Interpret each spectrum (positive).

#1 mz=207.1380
84.960:10000 85.028:3843 [C4H5O2+] 95.049:2069 [C6H7O+] 102.970:2109 105.070:2010 [C8H9+] 107.085:4116 [C8H11+] 119.086:2344 [C9H11+ (C4H8O2 lost)] 121.065:3225 [C8H9O+ (C5H10O lost)] 123.080:2629 123.117:2827 [C9H15+ (C4H4O2 lost)] 143.997:4768 147.117:2013 [C11H15+ (C2H4O2 lost)] 149.060:4070 [C9H9O2+ (C4H10 lost)] 149.096:8799 [C10H13O+ (C3H6O lost)] 161.096:3364 [C11H13O+ (C2H6O lost)] 184.969:2656 189.130:2087 207.141:4180
The ion is C13H19O2+. Confidence 1.00. RT = 1.8 min

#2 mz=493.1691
70.066:422 84.081:385 85.029:382 86.097:446 123.045:1046 127.040:856 [C6H7O3+] 139.040:401 151.041:977 177.056:450 [C10H9O3+] 181.052:1166 205.047:10000 [C9H10NaO4+] 206.051:1356 251.125:2087 [C12H20NaO4+] 266.080:1338 267.086:365 267.122:372 313.105:2324 [C16H18NaO5+] 493.168:9004 [precursor]
Ion C22H30NaO11+, likely [M+Na]+ of C22H30O11; structure open. This scan alone may not settle the call. Confidence 0.86. RT = 1.8 min.
Chance of each structure for C22H30O11 [M+Na]+: COc1cc(C(O)C(CO)Oc2c(OC)cc(C(O)C(O)CO)cc2OC)cc(OC)c1O (in silico) (0.15); not listed (0.85)

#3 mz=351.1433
167.070:1914 [C9H11O3+] 196.088:1654 205.085:1785 [C12H13O3+] 209.096:1879 [C15H13O+] 211.111:2018 [C15H15O+] 225.090:1278 227.106:1531 [C15H15O2+] 237.090:1351 239.106:8389 240.110:1960 255.101:3140 283.095:10000 284.099:2252 303.121:2234 [C15H20NaO5+ (CH4O2 lost)] 315.121:8013 316.125:2166 333.132:2908 [C16H22NaO6+ (H2O lost)] 351.141:1425 [precursor]
Best ion formula, uncertain: C16H24NaO7+. Another ion of the same compound would help confirm this. Confidence 0.88. RT = 1.9 min

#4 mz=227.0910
55.018:528 [C3H3O+] 73.029:4248 [C3H5O2+] 95.049:862 [C6H7O+] 95.085:533 [C7H11+] 99.044:759 [C5H7O2+] 109.065:522 [C7H9O+] 123.044:1150 [C7H7O2+] 123.080:857 125.060:629 [C7H9O2+] 140.047:4463 155.070:9097 [C8H11O3+ (C3H4O2 lost)] 156.073:1104 163.940:572 167.070:1730 [C9H11O3+ (C2H4O2 lost)] 181.049:10000 [C9H9O4+ (C2H6O lost)] 182.053:1263 209.081:2815 [C11H13O4+ (H2O lost)] 227.090:2952 [precursor]
[M+H]+ of C11H14O5; a weak lead is COc1cc(C(=O)CCO)cc(OC)c1O or something close to it. Confidence 0.50. RT = 1.9 min.
Chance of each structure for C11H14O5 [M+H]+: COc1cc(C(=O)CCO)cc(OC)c1O (0.27); COc1cc(C(=O)CCO)cc(CO)c1O (0.03); not listed (0.70)

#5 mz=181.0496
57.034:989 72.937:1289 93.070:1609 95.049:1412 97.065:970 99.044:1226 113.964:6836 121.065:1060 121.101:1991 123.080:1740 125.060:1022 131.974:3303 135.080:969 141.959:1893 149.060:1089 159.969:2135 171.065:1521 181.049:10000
The ion is C9H9O4+. Some main peaks are unassigned, so the spectrum may be mixed. RT = 2.0 min

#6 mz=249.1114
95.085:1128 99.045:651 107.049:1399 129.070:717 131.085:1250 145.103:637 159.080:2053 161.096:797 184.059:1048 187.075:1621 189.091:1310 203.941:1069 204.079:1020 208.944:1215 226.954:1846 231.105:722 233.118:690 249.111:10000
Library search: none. No confident formula. Neutral losses: C2H4O2 to 189.091. By mass alone: 131.085 C10H11+, 129.070 C10H9+, 99.045 C5H7O2+, 95.085 C7H11+. RT = 2.0 min

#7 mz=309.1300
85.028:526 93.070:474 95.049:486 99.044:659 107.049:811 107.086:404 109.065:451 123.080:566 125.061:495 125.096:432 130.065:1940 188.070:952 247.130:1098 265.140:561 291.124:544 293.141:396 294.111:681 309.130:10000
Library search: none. No confident formula. Neutral losses: CO2 to 265.140. By mass alone: 130.065 C9H8N+, 107.086 C8H11+, 93.070 C7H9+, 85.028 C4H5O2+. Often a marker: 130.065 (indole methylene); isomers are possible. RT = 2.1 min

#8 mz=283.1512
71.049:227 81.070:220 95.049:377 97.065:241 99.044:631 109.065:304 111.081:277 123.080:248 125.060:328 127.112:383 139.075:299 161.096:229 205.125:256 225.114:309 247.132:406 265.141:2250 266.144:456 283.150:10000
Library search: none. Formula candidates: C13H24NaO5+ (score 0.53, explains 85%). Top candidate: [M+Na]+ of C13H24O5. Under C13H24NaO5+: main product ions: 265.141 C13H22NaO4+, 161.096 C11H13O+, 139.075 C8H11O2+, 127.112 C8H15O+, 125.060 C7H9O2+, 111.081 C7H11O+, 109.065 C7H9O+, 99.044 C5H7O2+, 97.065 C6H9O+, 95.049 C6H7O+, 81.070 C6H9+, 71.049 C4H7O+. Neutral losses: H2O to 265.141. RT = 2.1 min

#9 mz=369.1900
70.065:411 [C4H8N+] 84.081:244 [C5H10N+] 95.050:274 [C6H7O+] 95.086:240 [C7H11+] 99.044:301 [C5H7O2+] 109.066:267 [C7H9O+] 116.072:255 [C5H10NO2+] 121.066:203 123.045:201 [C7H7O2+] 133.101:391 [C10H13+] 137.062:229 151.040:208 151.077:206 181.049:597 351.183:815 [C20H23N4O2+ (H2O lost)] 351.220:348 352.182:298 369.193:10000 [precursor]
Best ion formula, uncertain: C20H25N4O3+. Another ion of the same compound would help confirm this. Confidence 0.53. RT = 2.2 min

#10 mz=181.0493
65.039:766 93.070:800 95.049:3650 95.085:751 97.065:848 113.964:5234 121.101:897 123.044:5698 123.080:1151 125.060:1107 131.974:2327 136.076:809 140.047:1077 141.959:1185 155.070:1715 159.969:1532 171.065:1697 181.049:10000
The ion is C9H9O4+. This scan alone may not settle the call. RT = 2.2 min

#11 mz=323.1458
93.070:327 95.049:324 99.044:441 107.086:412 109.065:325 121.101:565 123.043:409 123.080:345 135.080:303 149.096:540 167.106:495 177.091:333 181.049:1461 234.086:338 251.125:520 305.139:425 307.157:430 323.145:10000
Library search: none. No confident formula. By mass alone: 121.101 C9H13+, 107.086 C8H11+, 93.070 C7H9+. RT = 2.2 min

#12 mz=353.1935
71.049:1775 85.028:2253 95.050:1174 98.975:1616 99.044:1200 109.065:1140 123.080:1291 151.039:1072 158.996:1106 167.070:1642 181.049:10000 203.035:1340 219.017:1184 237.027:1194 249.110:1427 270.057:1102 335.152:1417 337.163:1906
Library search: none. No confident formula. By mass alone: 95.050 C6H7O+, 85.028 C4H5O2+. RT = 2.3 min

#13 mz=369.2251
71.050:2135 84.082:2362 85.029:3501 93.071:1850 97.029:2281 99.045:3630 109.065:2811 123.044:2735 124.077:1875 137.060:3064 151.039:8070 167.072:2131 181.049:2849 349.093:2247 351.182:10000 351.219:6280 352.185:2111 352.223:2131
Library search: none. No confident formula. By mass alone: 99.045 C5H7O2+, 97.029 C5H5O2+, 93.071 C7H9+, 85.029 C4H5O2+, 84.082 C5H10N+, 71.050 C4H7O+. Often a marker: 84.082 (lysine or pipecolate immonium); isomers are possible. RT = 2.3 min

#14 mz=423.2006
107.049:571 [C7H7O+] 131.049:595 [C9H7O+] 133.065:375 137.060:384 139.039:312 151.075:558 [C9H11O2+] 161.059:728 [C10H9O2+] 163.075:1764 [C10H11O2+] 167.070:10000 [C9H11O3+] 168.074:1085 179.070:409 [C10H11O3+] 181.049:446 [C9H9O4+] 181.085:517 [C10H13O3+] 187.075:354 193.086:2061 [C11H13O3+] 194.089:334 233.116:344 423.199:1616 [precursor]
Tentatively 5,5'-Dimethoxysecoisolariciresinol, COc1cc(CC(CO)C(CO)Cc2cc(OC)c(O)c(OC)c2)cc(OC)c1O (C22H30O8, [M+H]+). Likely class: Dibenzylbutane lignans. Confidence 0.55. RT = 2.3 min.
Chance of each structure for C22H30O8 [M+H]+: 5,5'-Dimethoxysecoisolariciresinol, COc1cc(CC(CO)C(CO)Cc2cc(OC)c(O)c(OC)c2)cc(OC)c1O (0.55); COc1cc(CC(O)C(O)CC(O)CCc2cc(OC)c(O)c(OC)c2)ccc1O (0.04); not listed (0.41)

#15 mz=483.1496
81.034:246 85.028:334 97.028:204 135.117:198 137.060:419 [C8H9O2+] 140.047:461 151.039:1395 [C8H7O3+] 153.127:983 [C10H17O+] 154.131:211 155.070:295 169.049:197 181.049:10000 [C9H9O4+] 182.053:1129 199.060:388 203.070:285 207.065:232 231.065:828 [C13H11O4+] 325.091:284
[M+H]+ of C22H26O12; a weak lead is 4-Hydroxy-2-methoxyphenol 1-O-(6-O-syringoyl)glucoside, COc1cc(O)ccc1OC1OC(COC(=O)c2cc(OC)c(O)c(OC)c2)C(O)C(O)C1O or something close to it. Likely class: Tannins. Confidence 0.51. RT = 2.4 min.
Chance of each structure for C22H26O12 [M+H]+: COc1cc(OC2OC(COC(=O)c3cc(OC)c(O)c(OC)c3)C(O)C(O)C2O)ccc1O (0.13); 4-Hydroxy-2-methoxyphenol 1-O-(6-O-syringoyl)glucoside, COc1cc(O)ccc1OC1OC(COC(=O)c2cc(OC)c(O)c(OC)c2)C(O)C(O)C1O (0.07); not listed (0.80)

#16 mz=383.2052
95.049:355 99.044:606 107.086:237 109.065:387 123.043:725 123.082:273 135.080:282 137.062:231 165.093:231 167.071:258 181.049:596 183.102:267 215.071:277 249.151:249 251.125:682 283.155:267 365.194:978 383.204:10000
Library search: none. No confident formula. Neutral losses: H2O to 365.194. By mass alone: 107.086 C8H11+. RT = 2.4 min

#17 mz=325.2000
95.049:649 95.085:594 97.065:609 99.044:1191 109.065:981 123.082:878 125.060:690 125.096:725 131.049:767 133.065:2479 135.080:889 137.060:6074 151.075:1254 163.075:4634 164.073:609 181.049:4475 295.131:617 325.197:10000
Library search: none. Formula candidates: C18H29O5+ (score 0.44, explains 85%). By mass alone: 95.085 C7H11+. RT = 2.5 min

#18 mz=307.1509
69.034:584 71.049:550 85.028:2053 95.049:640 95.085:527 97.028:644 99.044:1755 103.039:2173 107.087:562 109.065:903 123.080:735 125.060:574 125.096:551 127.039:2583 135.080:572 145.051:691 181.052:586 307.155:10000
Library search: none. No confident formula. By mass alone: 107.087 C8H11+, 103.039 C4H7O3+, 95.085 C7H11+, 85.028 C4H5O2+. RT = 2.6 min

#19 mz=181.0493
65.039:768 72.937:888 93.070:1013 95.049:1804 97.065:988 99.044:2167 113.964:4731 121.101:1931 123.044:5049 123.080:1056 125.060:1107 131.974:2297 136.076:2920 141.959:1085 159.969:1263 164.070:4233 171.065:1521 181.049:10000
The ion is C9H9O4+. May be an in-source fragment. RT = 2.6 min

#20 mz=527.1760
81.033:268 85.028:129 109.028:179 123.044:114 125.060:107 140.047:307 153.054:654 [C8H9O3+] 155.070:439 [C8H11O3+] 171.065:101 181.049:10000 [C9H9O4+] 182.053:1072 185.081:1586 [C9H13O4+] 186.084:156 199.060:634 [C9H11O5+] 275.090:119 325.090:445 [C15H17O8+] 343.102:155
[M+H]+ of C24H30O13; a weak lead is COc1cc(C(=O)OCC2OC(Oc3cc(OC)c(OC)c(OC)c3)C(O)C(O)C2O)cc(OC)c1O or something close to it. Likely class: Tannins. Confidence 0.53. RT = 2.6 min.
Chance of each structure for C24H30O13 [M+H]+: COc1cc(C(=O)OCC2OC(Oc3cc(OC)c(OC)c(OC)c3)C(O)C(O)C2O)cc(OC)c1O (0.12); COc1cc(OC)c(OC2OC(COC(=O)c3cc(OC)c(O)c(OC)c3)C(O)C(O)C2O)c(OC)c1 (in silico) (0.04); not listed (0.84)

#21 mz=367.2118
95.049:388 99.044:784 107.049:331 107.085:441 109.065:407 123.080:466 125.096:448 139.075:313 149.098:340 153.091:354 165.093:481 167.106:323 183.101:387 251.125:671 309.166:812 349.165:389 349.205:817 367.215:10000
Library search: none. No confident formula. By mass alone: 107.085 C8H11+. RT = 2.7 min

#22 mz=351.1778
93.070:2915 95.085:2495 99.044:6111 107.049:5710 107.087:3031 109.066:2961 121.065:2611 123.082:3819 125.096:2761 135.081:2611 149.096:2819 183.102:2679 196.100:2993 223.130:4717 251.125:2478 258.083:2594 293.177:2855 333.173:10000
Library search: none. No confident formula. By mass alone: 109.066 C7H9O+, 107.087 C8H11+, 95.085 C7H11+, 93.070 C7H9+. RT = 2.8 min

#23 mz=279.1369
107.049:8345 [C7H7O+] 133.065:3296 [C9H9O+] 147.080:1920 [C10H11O+] 161.096:905 [C11H13O+] 187.112:2057 [C13H15O+ (C6H4O lost)] 205.065:479 [C15H9O+ (C4H10O lost)] 211.075:1127 [C14H11O2+ (C5H8 lost)] 219.080:641 [C16H11O+ (C3H8O lost)] 223.075:880 [C15H11O2+ (C4H8 lost)] 225.091:428 [C15H13O2+ (C4H6 lost)] 233.096:546 [C17H13O+ (C2H6O lost)] 237.090:2233 [C16H13O2+ (C3H6 lost)] 238.095:657 251.106:506 [C17H15O2+ (C2H4 lost)] 258.082:668 261.126:3406 [C19H17O+ (H2O lost)] 262.130:788 279.137:10000 [precursor]
Ion C19H19O2+, likely [M+H]+ of C19H18O2; structure open. Confidence 0.72. RT = 2.8 min

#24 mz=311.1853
95.085:1641 [C7H11+] 99.044:1490 [C5H7O2+] 107.049:1809 [C7H7O+] 107.085:1700 [C8H11+] 109.101:1597 [C8H13+] 121.101:1545 [C9H13+] 123.080:1523 125.060:4495 [C7H9O2+] 125.096:2390 151.039:4705 [C8H7O3+] 163.112:1672 [C11H15O+] 209.117:7319 [C12H17O3+] 211.075:5063 225.091:10000 237.090:3191 293.174:1721 [C17H25O4+ (H2O lost)] 295.131:1611 311.187:2336 [precursor]
Best ion formula, uncertain: C17H27O5+. Another ion of the same compound would help confirm this. Confidence 0.81. RT = 2.8 min

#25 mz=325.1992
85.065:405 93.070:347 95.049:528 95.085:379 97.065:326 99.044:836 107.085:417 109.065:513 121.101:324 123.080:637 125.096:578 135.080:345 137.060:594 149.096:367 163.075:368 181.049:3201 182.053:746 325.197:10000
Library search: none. Formula candidates: C18H29O5+ (score 0.49, explains 94%). By mass alone: 121.101 C9H13+, 107.085 C8H11+, 95.085 C7H11+, 93.070 C7H9+. RT = 2.8 min

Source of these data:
Organism: Homo sapiens
Instrument: Q Exactive
Preparation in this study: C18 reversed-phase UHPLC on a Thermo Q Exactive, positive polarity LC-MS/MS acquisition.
Material: feces
Method: C18 RP-UHPLC, positive mode, Q Exactive
Study: ONR HumanStudy
Accession: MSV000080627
